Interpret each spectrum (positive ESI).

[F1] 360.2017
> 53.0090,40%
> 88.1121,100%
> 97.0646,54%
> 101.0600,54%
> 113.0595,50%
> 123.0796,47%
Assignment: Tentative composition C17H30NO7+. This scan alone may not settle the call. The spectrum may be mixed. It comes off at 29.7 min. CE 30.

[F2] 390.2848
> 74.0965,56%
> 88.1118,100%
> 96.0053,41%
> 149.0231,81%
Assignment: Tentative composition C20H40NO6+. This scan alone may not settle the call. The spectrum may be mixed. It comes off at 29.7 min. CE 30.

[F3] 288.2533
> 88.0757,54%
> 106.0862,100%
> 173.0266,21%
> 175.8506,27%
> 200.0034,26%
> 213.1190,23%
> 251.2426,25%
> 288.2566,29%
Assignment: Fragments: 106.0862 C4H12NO2+, 88.0757 C4H10NO+. Tentatively Lauryl diethanolamide, CCCCCCCCCCCC(=O)N(CCO)CCO or a related isomer (C16H33NO3, [M+H]+). The spectrum may be mixed. It comes off at 29.7 min. CE 30.
Chance of each structure for C16H33NO3 [M+H]+: Lauryl diethanolamide, CCCCCCCCCCCC(=O)N(CCO)CCO 0.47; other 0.53

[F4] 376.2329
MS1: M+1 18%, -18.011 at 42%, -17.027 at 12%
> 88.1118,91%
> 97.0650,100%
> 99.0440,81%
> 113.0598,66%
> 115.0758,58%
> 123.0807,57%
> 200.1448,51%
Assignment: Main product ions: 123.0807 C8H11O+, 115.0758 C6H11O2+, 113.0598 C6H9O2+, 99.0440 C5H7O2+, 97.0650 C6H9O+, 88.1118 C5H14N+. Tentative composition C18H34NO7+. It comes off at 29.7 min. CE 30.

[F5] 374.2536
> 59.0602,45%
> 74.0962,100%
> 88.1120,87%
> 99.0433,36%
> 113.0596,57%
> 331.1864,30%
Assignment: Tentative composition C19H36NO6+. This scan alone may not settle the call. The spectrum may be mixed. It comes off at 29.7 min. CE 30.

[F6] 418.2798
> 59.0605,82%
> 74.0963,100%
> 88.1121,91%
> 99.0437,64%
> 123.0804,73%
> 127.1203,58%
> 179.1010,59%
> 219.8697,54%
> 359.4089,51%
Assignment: Tentative composition C21H40NO7+. This scan alone may not settle the call. The spectrum may be mixed. It comes off at 29.7 min. CE 30.

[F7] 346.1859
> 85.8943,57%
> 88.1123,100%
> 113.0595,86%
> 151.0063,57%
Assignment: Composition C16H28NO7+; not identified further. This scan alone may not settle the call. The spectrum may be mixed. It comes off at 29.7 min. CE 30.

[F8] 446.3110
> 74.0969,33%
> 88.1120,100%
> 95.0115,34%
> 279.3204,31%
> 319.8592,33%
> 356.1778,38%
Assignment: Tentative composition C23H44NO7+. This scan alone may not settle the call. The spectrum may be mixed. It comes off at 29.7 min. CE 30.

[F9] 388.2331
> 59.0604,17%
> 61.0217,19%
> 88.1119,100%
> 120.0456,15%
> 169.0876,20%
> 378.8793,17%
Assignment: Tentative composition C19H34NO7+. This scan alone may not settle the call. The spectrum may be mixed. It comes off at 29.7 min. CE 30.

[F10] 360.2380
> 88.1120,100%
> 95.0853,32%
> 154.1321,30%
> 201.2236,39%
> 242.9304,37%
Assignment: Tentative composition C18H34NO6+. This scan alone may not settle the call. The spectrum may be mixed. It comes off at 29.7 min. CE 30.

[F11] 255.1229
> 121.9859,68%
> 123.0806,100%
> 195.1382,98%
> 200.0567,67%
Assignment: Precursor loses C5H8O4 to 123.0806. Tentative composition C13H19O5+. This scan alone may not settle the call. The spectrum may be mixed. It comes off at 29.7 min. CE 30.

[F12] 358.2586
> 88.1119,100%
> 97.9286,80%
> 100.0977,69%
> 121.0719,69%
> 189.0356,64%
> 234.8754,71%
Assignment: Tentative composition C19H36NO5+. This scan alone may not settle the call. The spectrum may be mixed. It comes off at 29.7 min. CE 30.

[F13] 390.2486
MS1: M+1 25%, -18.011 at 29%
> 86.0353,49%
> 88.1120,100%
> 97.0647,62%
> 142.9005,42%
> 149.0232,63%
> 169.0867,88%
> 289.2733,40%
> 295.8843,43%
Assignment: Tentative composition C19H36NO7+. This scan alone may not settle the call. It comes off at 29.7 min. CE 30.

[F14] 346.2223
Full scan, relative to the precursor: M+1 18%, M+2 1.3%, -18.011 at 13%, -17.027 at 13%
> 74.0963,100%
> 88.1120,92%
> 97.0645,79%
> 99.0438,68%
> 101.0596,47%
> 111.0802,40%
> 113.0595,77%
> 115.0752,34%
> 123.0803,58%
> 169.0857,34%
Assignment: Tentative composition C17H32NO6+. This scan alone may not settle the call. It comes off at 29.7 min. CE 30.

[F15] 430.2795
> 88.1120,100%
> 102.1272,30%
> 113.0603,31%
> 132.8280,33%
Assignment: Tentative composition C22H40NO7+. Another ion of the same compound would help confirm this. The spectrum may be mixed. It comes off at 29.7 min. CE 30.

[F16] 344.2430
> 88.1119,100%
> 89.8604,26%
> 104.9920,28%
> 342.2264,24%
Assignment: Tentative composition C18H34NO5+. The spectrum may be mixed. It comes off at 29.7 min. CE 30.

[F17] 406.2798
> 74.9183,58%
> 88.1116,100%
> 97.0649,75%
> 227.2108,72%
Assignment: Tentative composition C20H40NO7+. This scan alone may not settle the call. The spectrum may be mixed. It comes off at 29.7 min. CE 30.

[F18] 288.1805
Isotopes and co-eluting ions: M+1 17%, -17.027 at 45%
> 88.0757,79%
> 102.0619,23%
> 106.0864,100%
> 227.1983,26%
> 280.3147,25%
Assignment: Tentative composition C14H26NO5+. It comes off at 29.7 min. CE 30.

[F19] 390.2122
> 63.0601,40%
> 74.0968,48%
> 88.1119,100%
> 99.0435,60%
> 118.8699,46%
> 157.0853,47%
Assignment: Tentative composition C18H32NO8+. This scan alone may not settle the call. The spectrum may be mixed. It comes off at 29.7 min. CE 30.

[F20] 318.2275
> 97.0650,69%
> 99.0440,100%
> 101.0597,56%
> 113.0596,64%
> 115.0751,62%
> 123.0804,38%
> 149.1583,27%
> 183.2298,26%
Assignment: Peaks explained: 115.0751 C6H11O2+, 113.0596 C6H9O2+, 99.0440 C5H7O2+, 97.0650 C6H9O+. Tentative composition C16H32NO5+. The spectrum may be mixed. It comes off at 29.7 min. CE 30.

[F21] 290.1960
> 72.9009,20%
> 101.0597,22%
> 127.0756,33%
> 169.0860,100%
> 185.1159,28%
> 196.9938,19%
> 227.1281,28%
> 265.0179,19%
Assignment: Fragment formulas: 227.1281 C12H19O4+, 127.0756 C7H11O2+, 101.0597 C5H9O2+. Likely formula C14H24O5 ([M+NH4]+, ion C14H28NO5+). Much of the strong signal is not assigned to this ion. The spectrum may be mixed. It comes off at 29.7 min. CE 30.

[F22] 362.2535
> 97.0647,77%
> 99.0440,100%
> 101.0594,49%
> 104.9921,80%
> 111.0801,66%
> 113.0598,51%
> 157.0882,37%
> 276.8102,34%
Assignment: Fragment formulas: 111.0801 C7H11O+, 99.0440 C5H7O2+, 97.0647 C6H9O+. Tentative composition C18H36NO6+. The spectrum may be mixed. It comes off at 29.7 min. CE 30.

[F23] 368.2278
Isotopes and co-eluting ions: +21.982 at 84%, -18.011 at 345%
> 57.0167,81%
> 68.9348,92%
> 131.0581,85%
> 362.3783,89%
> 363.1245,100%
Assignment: Tentative composition C16H34NO8+. Another ion of the same compound would help confirm this. Much of the strong signal is not assigned to this ion. It comes off at 29.7 min. CE 30.

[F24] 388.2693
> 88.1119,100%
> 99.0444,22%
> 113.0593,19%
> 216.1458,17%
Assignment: Tentative composition C20H38NO6+. This scan alone may not settle the call. The spectrum may be mixed. It comes off at 29.7 min. CE 30.

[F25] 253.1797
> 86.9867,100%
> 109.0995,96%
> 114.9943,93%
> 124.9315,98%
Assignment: Composition C15H25O3+; not identified further. This scan alone may not settle the call. Much of the strong signal is not assigned to this ion. The spectrum may be mixed. It comes off at 29.7 min. CE 30.

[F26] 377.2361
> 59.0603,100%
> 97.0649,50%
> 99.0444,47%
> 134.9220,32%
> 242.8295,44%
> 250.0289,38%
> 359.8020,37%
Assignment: Tentative composition C18H34NO7+. What was isolated is the M+1 isotope of that ion. The spectrum may be mixed. It comes off at 29.7 min. CE 30.

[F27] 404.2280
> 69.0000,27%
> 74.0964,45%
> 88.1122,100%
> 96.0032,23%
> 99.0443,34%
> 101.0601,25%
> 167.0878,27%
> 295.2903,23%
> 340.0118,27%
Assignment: Low-mass fragments fit 99.0443 C5H7O2+, 88.1122 C5H14N+, 74.0964 C4H12N+. The spectrum may be mixed. It comes off at 29.7 min. CE 30.

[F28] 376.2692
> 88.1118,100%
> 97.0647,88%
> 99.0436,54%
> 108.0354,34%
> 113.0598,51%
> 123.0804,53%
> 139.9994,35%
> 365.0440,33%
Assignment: Fragments: 123.0804 C8H11O+, 99.0436 C5H7O2+, 97.0647 C6H9O+, 88.1118 C5H14N+. Tentative composition C19H38NO6+. The spectrum may be mixed. It comes off at 29.7 min. CE 30.

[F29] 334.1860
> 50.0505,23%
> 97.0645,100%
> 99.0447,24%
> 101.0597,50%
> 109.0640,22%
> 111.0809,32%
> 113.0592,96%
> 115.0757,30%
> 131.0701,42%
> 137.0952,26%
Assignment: Peaks explained: 131.0701 C6H11O3+, 113.0592 C6H9O2+, 101.0597 C5H9O2+, 97.0645 C6H9O+. Likely formula C15H24O7 ([M+NH4]+, ion C15H28NO7+). The spectrum may be mixed. It comes off at 29.7 min. CE 30.

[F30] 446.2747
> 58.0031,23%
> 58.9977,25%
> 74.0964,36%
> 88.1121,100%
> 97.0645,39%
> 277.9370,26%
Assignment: Tentative composition C22H40NO8+. This scan alone may not settle the call. The spectrum may be mixed. It comes off at 29.7 min. CE 30.

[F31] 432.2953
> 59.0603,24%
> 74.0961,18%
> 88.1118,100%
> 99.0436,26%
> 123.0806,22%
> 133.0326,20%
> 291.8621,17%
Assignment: Tentative composition C22H42NO7+. This scan alone may not settle the call. The spectrum may be mixed. It comes off at 29.7 min. CE 30.

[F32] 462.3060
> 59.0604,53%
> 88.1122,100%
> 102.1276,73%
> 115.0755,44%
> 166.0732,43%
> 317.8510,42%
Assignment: Tentative composition C23H44NO8+. Another ion of the same compound would help confirm this. The spectrum may be mixed. It comes off at 29.7 min. CE 30.

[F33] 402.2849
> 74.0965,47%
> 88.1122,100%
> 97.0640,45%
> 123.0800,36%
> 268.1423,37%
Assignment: Fragments: 123.0800 C8H11O+, 97.0640 C6H9O+, 88.1122 C5H14N+, 74.0965 C4H12N+. Tentative composition C21H40NO6+. The spectrum may be mixed. It comes off at 29.7 min. CE 30.

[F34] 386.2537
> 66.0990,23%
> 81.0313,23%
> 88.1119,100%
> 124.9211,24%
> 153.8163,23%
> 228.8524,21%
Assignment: Tentative composition C20H36NO6+. This scan alone may not settle the call. Much of the strong signal is not assigned to this ion. The spectrum may be mixed. It comes off at 29.7 min. CE 30.

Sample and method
Organism or sample type: Caenorhabditis elegans
Mass spectrometer: Thermo Orbitrap ID-X Tribrid
Study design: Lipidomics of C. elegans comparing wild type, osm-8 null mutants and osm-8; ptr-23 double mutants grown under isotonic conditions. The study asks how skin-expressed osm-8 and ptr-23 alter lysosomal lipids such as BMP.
Method: positive mode lipidomics, C18
Material: whole worms (day 1 adults)
Genotype: osm-8(dr170) mutant
Time: day 1 adult
Medium: NGM plates with OP50, 51 mM NaCl
Dataset: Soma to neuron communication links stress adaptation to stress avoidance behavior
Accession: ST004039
